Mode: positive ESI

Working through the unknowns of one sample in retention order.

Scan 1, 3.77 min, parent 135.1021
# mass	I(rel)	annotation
107.0858	18
93.0700	10
93.0443	6
91.8893	13
91.0544	42
89.0598	18	C4H9O2+ loss of C2H6O
74.8867	7
73.0651	100	C4H9O+ loss of C2H6O2
ID: [M+H]+ of C6H14O3, probably 2-(2-Ethoxyethoxy)ethanol, CCOCCOCCO. Class: Organooxygen compounds.
Chance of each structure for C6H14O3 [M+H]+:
- 82% 2-(2-Ethoxyethoxy)ethanol, CCOCCOCCO
- 18% not listed

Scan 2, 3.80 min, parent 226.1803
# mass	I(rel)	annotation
226.1804	100	C13H24NO2+ (precursor)
209.1541	19	C13H21O2+ loss of NH3
208.1702	20	C13H22NO+ loss of H2O
198.1859	11	C12H24NO+ loss of CO
181.1783	6
181.1594	10	C12H21O+ loss of CH3NO
180.1750	71	C12H22N+ loss of CH2O2
173.1329	9	C13H17+ loss of 2 H2O + NH3
164.1517	7
163.1482	35	C12H19+ loss of CH5NO2
162.0075	6
158.9643	7
149.1328	14	C11H17+ loss of C2H7NO2
138.1282	6	C9H16N+ loss of C4H8O2
135.1172	8	C10H15+ loss of C3H9NO2
124.1125	10	C8H14N+ loss of C5H10O2
123.0806	6	C8H11O+ loss of C5H13NO
121.1016	20	C9H13+ loss of C4H11NO2
114.0915	7	C6H12NO+ loss of C7H12O
111.0806	11	C7H11O+ loss of C6H13NO
109.1013	7	C8H13+ loss of C5H11NO2
107.0857	24	C8H11+ loss of C5H13NO2
100.0758	6	C5H10NO+ loss of C8H14O
97.1013	18	C7H13+ loss of C6H11NO2
97.0649	10	C6H9O+ loss of C7H15NO
95.0857	27	C7H11+ loss of C6H13NO2
93.0700	12	C7H9+ loss of C6H15NO2
90.9767	80
85.0649	7	C5H9O+ loss of C8H15NO
83.0857	30	C6H11+ loss of C7H13NO2
81.0701	27	C6H9+ loss of C7H15NO2
79.0545	7	C6H7+ loss of C7H17NO2
69.0703	16	C5H9+ loss of C8H15NO2
67.0546	12	C5H7+ loss of C8H17NO2
57.0704	12	C4H9+ loss of C9H15NO2
55.0548	12	C4H7+ loss of C9H17NO2
ID: Tentative composition C13H24NO2+.

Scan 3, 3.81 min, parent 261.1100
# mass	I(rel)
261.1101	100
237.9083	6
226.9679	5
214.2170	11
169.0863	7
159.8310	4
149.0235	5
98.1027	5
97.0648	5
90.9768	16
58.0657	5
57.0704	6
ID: The ion is C13H18NaO4+. This ion alone may not settle the call.

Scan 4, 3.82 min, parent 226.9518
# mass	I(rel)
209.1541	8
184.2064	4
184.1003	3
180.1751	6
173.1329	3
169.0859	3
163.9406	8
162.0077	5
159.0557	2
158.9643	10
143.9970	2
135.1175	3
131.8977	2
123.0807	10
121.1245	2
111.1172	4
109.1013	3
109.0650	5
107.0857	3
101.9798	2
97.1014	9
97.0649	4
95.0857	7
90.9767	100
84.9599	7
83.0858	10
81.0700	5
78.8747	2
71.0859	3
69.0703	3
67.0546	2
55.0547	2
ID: Reads as salt cluster ion (C3H3O6Na4+). A better scan would help confirm this.

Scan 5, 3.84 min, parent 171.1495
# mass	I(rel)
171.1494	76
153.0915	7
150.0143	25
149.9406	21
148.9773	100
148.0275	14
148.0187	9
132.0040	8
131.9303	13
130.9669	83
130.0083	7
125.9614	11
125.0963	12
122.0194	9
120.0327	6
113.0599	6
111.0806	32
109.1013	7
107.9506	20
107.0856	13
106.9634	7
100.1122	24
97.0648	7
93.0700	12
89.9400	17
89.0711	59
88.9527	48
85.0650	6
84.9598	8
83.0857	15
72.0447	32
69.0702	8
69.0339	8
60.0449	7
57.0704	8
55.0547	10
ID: Tentative composition C9H19N2O+. Much of the strong signal is not assigned to this ion.

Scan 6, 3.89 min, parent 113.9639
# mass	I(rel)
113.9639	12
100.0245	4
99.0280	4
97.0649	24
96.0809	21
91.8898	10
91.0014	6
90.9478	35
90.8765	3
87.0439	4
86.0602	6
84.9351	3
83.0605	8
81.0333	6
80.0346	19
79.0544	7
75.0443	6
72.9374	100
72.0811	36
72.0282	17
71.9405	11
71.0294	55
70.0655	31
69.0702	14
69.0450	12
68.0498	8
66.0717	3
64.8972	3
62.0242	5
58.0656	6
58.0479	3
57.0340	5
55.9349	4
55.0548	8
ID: Reads as iron adduct ion (FeC2H4NO+). A better scan would help confirm this.

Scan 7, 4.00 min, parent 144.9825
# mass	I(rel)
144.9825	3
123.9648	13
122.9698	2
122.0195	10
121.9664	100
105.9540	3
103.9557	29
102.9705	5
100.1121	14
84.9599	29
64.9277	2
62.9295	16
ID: Likely inorganic or metal-containing ion.

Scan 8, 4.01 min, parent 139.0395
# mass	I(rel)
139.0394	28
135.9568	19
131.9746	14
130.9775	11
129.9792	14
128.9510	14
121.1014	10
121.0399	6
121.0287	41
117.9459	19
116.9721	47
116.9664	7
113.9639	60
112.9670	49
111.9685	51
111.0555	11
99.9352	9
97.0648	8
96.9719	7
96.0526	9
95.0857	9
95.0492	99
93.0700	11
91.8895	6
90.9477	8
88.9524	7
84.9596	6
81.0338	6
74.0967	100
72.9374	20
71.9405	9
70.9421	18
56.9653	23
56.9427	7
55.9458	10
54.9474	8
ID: Likely formula C7H6O3 ([M+H]+, ion C7H7O3+). Much of the strong signal is not assigned to this ion.

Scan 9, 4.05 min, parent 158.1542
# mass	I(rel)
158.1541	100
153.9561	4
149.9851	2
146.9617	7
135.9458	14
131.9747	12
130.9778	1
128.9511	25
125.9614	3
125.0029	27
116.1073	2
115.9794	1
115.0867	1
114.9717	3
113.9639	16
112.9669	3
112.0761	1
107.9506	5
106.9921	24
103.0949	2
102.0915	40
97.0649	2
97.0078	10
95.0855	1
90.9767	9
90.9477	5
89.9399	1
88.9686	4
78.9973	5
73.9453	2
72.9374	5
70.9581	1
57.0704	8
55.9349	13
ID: Tentative composition C9H20NO+. A better scan would help confirm this. Much of the strong signal is not assigned to this ion.

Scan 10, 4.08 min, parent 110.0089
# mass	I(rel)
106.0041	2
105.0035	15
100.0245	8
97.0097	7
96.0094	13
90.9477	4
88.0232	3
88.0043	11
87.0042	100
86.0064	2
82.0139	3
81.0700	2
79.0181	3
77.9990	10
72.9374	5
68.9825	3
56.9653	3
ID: Reads as magnesium adduct ion (MgC3H4NO2+).

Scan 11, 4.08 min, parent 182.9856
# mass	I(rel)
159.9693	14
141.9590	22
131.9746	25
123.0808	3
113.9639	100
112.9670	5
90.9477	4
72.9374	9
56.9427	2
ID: Likely inorganic or metal-containing ion.

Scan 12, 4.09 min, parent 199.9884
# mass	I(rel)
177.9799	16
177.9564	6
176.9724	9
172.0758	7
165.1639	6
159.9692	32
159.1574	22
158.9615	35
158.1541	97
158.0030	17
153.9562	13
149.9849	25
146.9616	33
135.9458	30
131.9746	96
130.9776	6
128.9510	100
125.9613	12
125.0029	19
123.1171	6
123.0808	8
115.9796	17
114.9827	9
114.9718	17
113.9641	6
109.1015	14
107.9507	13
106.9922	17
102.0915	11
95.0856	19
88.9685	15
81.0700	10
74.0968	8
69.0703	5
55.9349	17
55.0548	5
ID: Likely inorganic or metal-containing ion.

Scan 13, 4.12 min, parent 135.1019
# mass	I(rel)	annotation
119.0355	6
113.9723	8
113.1044	6
113.0465	9
107.0857	16
102.9222	7
91.0543	38
89.0598	14	C4H9O2+ loss of C2H6O
87.0305	6
84.8841	6
73.0651	100	C4H9O+ loss of C2H6O2
51.0136	5
ID: [M+H]+ of C6H14O3, probably 2-(2-Ethoxyethoxy)ethanol, CCOCCOCCO.
Chance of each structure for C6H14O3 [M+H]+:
- 81% 2-(2-Ethoxyethoxy)ethanol, CCOCCOCCO
- 19% not listed

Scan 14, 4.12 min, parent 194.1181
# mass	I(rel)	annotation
194.1181	100	C11H16NO2+ (precursor)
172.9779	7
170.9731	8
154.9673	4
149.9617	9
149.0597	4	C9H9O2+ loss of C2H7N
142.9787	3
137.0965	6	C9H13O+ loss of C2H3NO
136.0476	3
135.1172	12	C10H15+ loss of CHNO2
135.0444	51	C8H7O2+ loss of C3H9N
133.0862	5
131.9513	9
130.0172	9
126.9724	9
125.9645	7
123.1174	2	C9H15+ loss of C2HNO2
123.0806	3	C8H11O+ loss of C3H5NO
119.9511	3
111.0806	4	C7H11O+ loss of C4H5NO
109.9590	3
109.1015	4	C8H13+ loss of C3H3NO2
107.0858	3	C8H11+ loss of C3H5NO2
106.0518	2
102.9485	3
93.0788	2
93.0699	3	C7H9+ loss of C4H7NO2
89.0598	19
85.9454	3
83.9299	5
73.9944	3
67.0547	4	C5H7+ loss of C6H9NO2
61.9086	2
58.0656	19	C3H8N+ loss of C8H8O2
54.0854	2
ID: Tentative composition C11H16NO2+.
Chance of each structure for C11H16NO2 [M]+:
- 47% (3-carboxyphenyl)methyl-trimethylazanium, C[N+](C)(C)Cc1cccc(C(=O)O)c1
- 5% (4-carboxyphenyl)methyl-trimethylazanium, C[N+](C)(C)Cc1ccc(C(=O)O)cc1
- 48% not listed

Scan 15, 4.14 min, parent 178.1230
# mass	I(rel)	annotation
178.1229	100	C11H16NO+ (precursor)
172.0332	6
165.0776	6
137.0965	13	C9H13O+ loss of C2H3N
121.1016	7	C9H13+ loss of C2H3NO
121.0649	9	C8H9O+ loss of C3H7N
119.0494	45	C8H7O+ loss of C3H9N
111.8810	8
107.0704	11
96.0853	6
91.0543	7	C7H7+ loss of C4H9NO
89.0599	13
88.0216	29
73.0287	7
60.0447	6	C2H6NO+ loss of C9H10
58.9941	5
58.0656	15	C3H8N+ loss of C8H8O
50.9231	6
ID: Likely formula C11H15NO ([M+H]+, ion C11H16NO+). A better scan would help confirm this.
Chance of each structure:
- 9% [2-(2-Aminopropoxy)-3-methylphenyl]methanol, Cc1cccc(CO)c1OCC(C)N as [M+H-H2O]+
- 4% 1-(7-methyl-2,3-dihydro-1-benzofuran-2-yl)ethanamine, Cc1cccc2c1OC(C(C)N)C2 as [M+H]+
- 4% 3-ethyl-8-methyl-2,4-dihydro-1,3-benzoxazine, CCN1COc2c(C)cccc2C1 as [M+H]+
- 83% not listed

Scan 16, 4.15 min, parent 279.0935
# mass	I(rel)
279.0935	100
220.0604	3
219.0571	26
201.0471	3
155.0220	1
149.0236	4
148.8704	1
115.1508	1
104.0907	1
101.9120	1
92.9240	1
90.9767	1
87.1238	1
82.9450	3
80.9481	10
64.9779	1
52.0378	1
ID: Tentative composition C18H16OP+. A better scan would help confirm this.
